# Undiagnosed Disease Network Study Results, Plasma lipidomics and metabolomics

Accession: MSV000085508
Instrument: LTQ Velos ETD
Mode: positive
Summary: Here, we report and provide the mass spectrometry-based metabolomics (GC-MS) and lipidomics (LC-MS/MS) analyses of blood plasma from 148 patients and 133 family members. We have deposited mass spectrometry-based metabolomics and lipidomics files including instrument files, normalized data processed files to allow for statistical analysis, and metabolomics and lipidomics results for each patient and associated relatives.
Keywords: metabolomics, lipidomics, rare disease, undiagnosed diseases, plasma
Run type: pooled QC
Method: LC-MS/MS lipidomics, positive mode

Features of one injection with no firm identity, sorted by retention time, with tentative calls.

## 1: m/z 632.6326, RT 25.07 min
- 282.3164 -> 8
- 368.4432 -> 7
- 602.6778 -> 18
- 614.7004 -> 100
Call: Tentative composition C42H82NO2+. This scan alone may not settle the call. Some main peaks are unassigned, so the spectrum may be mixed.

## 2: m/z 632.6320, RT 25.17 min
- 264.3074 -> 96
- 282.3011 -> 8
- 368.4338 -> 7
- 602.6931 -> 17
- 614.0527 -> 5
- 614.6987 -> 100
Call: Tentative composition C42H82NO2+. This scan alone may not settle the call. Some main peaks are unassigned, so the spectrum may be mixed.

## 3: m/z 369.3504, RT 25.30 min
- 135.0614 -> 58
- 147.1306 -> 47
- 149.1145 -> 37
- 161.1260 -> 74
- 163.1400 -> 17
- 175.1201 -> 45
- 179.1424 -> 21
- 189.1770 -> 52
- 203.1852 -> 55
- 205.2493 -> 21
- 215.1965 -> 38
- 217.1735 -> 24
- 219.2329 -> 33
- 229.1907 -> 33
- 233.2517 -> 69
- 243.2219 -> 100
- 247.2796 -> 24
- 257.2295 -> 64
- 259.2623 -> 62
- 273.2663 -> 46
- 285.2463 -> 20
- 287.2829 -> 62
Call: Tentative composition C27H45+. This scan alone may not settle the call. Some main peaks are unassigned, so the spectrum may be mixed.

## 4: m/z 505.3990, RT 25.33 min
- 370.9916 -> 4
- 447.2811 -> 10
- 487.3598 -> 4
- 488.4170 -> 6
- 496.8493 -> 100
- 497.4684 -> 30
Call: Tentative composition C30H53N2O4+. This scan alone may not settle the call. Some main peaks are unassigned, so the spectrum may be mixed.

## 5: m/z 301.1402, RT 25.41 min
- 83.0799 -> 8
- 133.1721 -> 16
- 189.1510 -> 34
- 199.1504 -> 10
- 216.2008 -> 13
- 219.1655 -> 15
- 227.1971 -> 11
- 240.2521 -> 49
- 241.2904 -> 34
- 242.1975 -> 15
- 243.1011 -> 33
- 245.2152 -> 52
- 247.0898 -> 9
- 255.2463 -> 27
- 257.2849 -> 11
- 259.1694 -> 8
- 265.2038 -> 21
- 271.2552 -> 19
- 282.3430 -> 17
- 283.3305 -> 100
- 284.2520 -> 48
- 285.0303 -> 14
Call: Tentative composition C16H22NaO4+. This scan alone may not settle the call.

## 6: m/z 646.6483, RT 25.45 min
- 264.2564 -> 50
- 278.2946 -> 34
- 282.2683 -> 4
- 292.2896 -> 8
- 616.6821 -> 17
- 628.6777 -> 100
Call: Tentative composition C43H84NO2+. This scan alone may not settle the call. Some main peaks are unassigned, so the spectrum may be mixed.

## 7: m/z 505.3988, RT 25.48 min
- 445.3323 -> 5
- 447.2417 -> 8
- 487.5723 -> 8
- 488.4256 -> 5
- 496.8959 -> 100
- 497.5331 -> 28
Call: Ion formula C30H53N2O4+; adduct and structure open. This scan alone may not settle the call. Some main peaks are unassigned, so the spectrum may be mixed.

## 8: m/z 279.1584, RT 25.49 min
- 149.0234 -> 100 "C8H5O3+ loss of C8H18O"
- 262.1799 -> 5
Call: Ion C16H23O4+, likely [M+H]+ of C16H22O4; structure open. Class: Benzene and substituted derivatives.
Structure candidates for C16H22O4 [M+H]+, most likely first: 0.30 Dibutyl phthalate, CCCCOC(=O)c1ccccc1C(=O)OCCCC | 0.11 Diisobutyl phthalate, CC(C)COC(=O)c1ccccc1C(=O)OCC(C)C | 0.07 MEHP, CCCCC(CC)COC(=O)c1ccccc1C(=O)O | 0.05 Octyl hydrogen phthalate, CCCCCCCCOC(=O)c1ccccc1C(=O)O | 0.47 something else

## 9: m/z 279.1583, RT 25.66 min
- 149.0234 -> 100 "C8H5O3+ loss of C8H18O"
- 262.1808 -> 5
Call: Ion C16H23O4+, likely [M+H]+ of C16H22O4; structure open. Class: Benzene and substituted derivatives.
Structure candidates for C16H22O4 [M+H]+, most likely first: 0.30 Dibutyl phthalate, CCCCOC(=O)c1ccccc1C(=O)OCCCC | 0.11 Diisobutyl phthalate, CC(C)COC(=O)c1ccccc1C(=O)OCC(C)C | 0.07 MEHP, CCCCC(CC)COC(=O)c1ccccc1C(=O)O | 0.05 Octyl hydrogen phthalate, CCCCCCCCOC(=O)c1ccccc1C(=O)O | 0.47 something else

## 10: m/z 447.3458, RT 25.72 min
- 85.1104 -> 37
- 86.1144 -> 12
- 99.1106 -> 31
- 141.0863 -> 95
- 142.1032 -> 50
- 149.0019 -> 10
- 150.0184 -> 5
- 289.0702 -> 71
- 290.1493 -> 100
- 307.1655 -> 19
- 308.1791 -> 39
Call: Tentative composition C28H47O4+. This scan alone may not settle the call. Some main peaks are unassigned, so the spectrum may be mixed.

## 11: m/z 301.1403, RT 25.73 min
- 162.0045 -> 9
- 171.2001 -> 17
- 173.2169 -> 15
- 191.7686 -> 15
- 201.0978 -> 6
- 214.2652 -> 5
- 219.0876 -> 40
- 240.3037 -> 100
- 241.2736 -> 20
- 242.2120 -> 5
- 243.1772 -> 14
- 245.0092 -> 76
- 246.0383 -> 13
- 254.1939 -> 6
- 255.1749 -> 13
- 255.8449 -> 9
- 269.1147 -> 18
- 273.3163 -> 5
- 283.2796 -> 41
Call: Tentative composition C16H22NaO4+. This scan alone may not settle the call.

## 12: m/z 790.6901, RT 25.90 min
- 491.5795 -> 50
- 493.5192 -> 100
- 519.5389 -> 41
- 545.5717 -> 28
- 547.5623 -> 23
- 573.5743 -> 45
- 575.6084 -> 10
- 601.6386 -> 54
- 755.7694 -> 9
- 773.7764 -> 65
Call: Ion formula C49H92NO6+; adduct and structure open. This scan alone may not settle the call.

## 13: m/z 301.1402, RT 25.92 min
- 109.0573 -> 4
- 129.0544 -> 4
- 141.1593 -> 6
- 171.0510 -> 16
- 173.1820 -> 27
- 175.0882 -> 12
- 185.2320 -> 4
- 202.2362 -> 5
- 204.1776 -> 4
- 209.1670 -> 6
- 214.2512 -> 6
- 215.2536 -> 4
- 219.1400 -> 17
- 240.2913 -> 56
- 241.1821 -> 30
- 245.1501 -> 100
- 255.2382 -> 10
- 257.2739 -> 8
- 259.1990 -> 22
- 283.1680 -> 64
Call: Tentative composition C16H22NaO4+.

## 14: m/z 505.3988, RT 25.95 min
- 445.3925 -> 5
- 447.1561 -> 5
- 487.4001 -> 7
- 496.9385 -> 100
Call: Reads as siloxane background ion. This scan alone may not settle the call.

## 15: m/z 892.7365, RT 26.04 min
- 311.2351 -> 7
- 317.1808 -> 9
- 337.2458 -> 4
- 571.4988 -> 52 "C37H65NO3+•"
- 573.4868 -> 73 "C37H65O4+"
- 575.4957 -> 6
- 577.5229 -> 7
- 593.5285 -> 11 "C41H69O2+"
- 595.4871 -> 20
- 597.4879 -> 33 "C39H65O4+"
- 599.5294 -> 12 "C39H69NO3+•"
- 619.5469 -> 17 "C43H71O2+"
- 621.5070 -> 22 "C38H69O6+"
- 623.5013 -> 5 "C41H67O4+"
- 857.7277 -> 9
- 875.7366 -> 100 "C57H97NO5+•"
- 892.7336 -> 14 "precursor"
Call: Tentative composition C57H98NO6+. This scan alone may not settle the call.

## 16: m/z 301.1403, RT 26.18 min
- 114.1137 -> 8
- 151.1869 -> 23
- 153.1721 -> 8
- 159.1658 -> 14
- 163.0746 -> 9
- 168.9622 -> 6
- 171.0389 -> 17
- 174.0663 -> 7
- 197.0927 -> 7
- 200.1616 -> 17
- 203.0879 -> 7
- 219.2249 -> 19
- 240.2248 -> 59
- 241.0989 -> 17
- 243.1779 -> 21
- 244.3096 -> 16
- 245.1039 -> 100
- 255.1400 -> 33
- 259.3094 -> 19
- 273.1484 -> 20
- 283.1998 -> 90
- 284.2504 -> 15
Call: Tentative composition C16H22NaO4+. This scan alone may not settle the call.

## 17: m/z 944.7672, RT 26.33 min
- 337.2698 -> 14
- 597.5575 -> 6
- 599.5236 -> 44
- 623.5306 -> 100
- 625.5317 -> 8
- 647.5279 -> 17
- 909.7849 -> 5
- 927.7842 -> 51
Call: Tentative composition C61H102NO6+.

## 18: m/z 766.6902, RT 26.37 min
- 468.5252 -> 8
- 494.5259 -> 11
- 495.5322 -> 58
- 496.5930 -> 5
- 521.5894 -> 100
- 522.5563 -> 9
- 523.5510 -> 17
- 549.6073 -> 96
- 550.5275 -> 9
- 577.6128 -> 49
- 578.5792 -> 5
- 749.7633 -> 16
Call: Ion formula C47H92NO6+; adduct and structure open. This scan alone may not settle the call.

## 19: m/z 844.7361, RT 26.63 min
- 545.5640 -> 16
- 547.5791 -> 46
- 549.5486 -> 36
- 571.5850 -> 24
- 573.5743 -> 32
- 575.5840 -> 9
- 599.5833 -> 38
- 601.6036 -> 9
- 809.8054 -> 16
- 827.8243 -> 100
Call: Tentative composition C53H98NO6+.

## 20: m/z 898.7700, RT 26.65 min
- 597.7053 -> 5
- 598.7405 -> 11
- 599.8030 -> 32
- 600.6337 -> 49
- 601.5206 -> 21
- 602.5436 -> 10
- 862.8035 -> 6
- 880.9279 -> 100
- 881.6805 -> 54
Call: Tentative composition C57H102NO6+. The selected precursor is its M+2 isotope peak.

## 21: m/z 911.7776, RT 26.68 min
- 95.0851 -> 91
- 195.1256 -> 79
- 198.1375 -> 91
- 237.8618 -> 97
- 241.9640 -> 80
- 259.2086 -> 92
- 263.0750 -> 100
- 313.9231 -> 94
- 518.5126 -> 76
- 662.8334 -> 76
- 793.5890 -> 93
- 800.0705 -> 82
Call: Tentative composition C57H103N2O6+. Another ion of the same compound would help confirm this.

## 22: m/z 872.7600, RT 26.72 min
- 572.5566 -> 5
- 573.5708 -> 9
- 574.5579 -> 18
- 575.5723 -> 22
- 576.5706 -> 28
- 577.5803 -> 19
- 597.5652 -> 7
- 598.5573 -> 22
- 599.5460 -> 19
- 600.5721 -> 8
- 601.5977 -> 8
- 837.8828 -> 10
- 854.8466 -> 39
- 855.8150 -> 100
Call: Tentative composition C55H100NO6+. The selected precursor is its M+2 isotope peak.
